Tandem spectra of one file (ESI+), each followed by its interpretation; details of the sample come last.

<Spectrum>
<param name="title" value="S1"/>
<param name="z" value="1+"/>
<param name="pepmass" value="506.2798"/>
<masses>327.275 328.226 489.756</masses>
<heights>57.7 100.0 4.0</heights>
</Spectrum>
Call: No formula scored well. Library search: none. Observed at 33.6 min. Collision energy 35.

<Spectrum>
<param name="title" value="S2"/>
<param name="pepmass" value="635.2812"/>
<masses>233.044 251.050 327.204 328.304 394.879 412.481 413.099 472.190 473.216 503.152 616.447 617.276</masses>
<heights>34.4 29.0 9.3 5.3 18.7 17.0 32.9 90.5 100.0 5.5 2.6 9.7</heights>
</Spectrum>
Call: Ranked ion formulas (unconfirmed): C23H47N4O14S+ (78% of fragment height). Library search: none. Observed at 34.1 min. Collision energy 35.

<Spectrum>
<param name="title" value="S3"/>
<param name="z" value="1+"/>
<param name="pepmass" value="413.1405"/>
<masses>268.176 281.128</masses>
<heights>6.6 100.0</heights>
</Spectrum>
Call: Tentative composition C15H21N6O8+. This scan alone may not settle the call. Observed at 33.1 min. Collision energy 35.

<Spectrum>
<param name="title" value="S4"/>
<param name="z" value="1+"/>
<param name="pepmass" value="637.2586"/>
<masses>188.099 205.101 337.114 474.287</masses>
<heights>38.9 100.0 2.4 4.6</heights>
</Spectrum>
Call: No formula scored well. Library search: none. Observed at 33.9 min. Collision energy 35.

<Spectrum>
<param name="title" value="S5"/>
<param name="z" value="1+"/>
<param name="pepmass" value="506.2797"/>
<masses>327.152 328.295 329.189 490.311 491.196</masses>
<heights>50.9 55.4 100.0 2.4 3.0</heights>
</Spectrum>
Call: No formula scored well. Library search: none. Observed at 33.7 min. Collision energy 35.

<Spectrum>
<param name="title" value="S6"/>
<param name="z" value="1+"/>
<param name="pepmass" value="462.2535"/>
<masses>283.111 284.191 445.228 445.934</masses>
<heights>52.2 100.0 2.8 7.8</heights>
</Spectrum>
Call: Ranked ion formulas (unconfirmed): C22H42NO5P2+ (84% of fragment height). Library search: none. Observed at 32.4 min. Collision energy 35.

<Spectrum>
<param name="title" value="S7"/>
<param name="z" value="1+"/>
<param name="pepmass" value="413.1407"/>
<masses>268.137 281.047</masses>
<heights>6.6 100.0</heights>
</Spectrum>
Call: Tentatively N6-Threonylcarbamoyladenosine, CC(O)C(NC(=O)Nc1ncnc2c1ncn2C1OC(CO)C(O)C1O)C(=O)O (C15H20N6O8, [M+H]+). This scan alone may not settle the call. Observed at 33.1 min. Collision energy 35.
Chance of each structure for C15H20N6O8 [M+H]+: 61% N6-Threonylcarbamoyladenosine, CC(O)C(NC(=O)Nc1ncnc2c1ncn2C1OC(CO)C(O)C1O)C(=O)O; 39% not listed

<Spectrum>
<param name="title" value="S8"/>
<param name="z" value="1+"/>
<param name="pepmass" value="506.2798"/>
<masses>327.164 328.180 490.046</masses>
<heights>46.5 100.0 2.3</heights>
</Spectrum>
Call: Ranked ion formulas (unconfirmed): C24H46NO6P2+ (82% of fragment height). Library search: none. Observed at 34.0 min. Collision energy 35.

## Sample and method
Listed for the study as a whole: Petroselinum crispum, blank sample
Instrument: LTQ-FT (Thermo Fisher Scientific)
Sample metadata: treatment: greenhouse grown; cultivar: Paramount; organism: Petroselinum crispum; tissue: shoot
Data set: LC-MS analysis of parsley
